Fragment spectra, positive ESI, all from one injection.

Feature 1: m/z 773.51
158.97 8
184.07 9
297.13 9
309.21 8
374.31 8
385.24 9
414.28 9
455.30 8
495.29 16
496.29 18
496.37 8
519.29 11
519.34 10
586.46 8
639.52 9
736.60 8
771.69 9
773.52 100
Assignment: Best ion formula, uncertain: C40H74N2O10P+. Elutes at 1048 s.

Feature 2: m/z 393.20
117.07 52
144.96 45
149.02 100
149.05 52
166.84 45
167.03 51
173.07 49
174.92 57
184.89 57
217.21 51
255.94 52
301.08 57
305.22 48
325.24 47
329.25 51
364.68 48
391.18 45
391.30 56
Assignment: Best ion formula, uncertain: C25H29O4+. A better scan would help confirm this. Elutes at 1054 s.

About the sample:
Organism or sample type: Peltigera hymenina (lichen)
MS platform: maXis
Material: lichen surface scrape
Method: UHPLC C18, Maxis Q-TOF, positive ESI
Extract: 50:50 acetonitrile/water
Study: Peltigera sp Lichen Average Surface Scrape
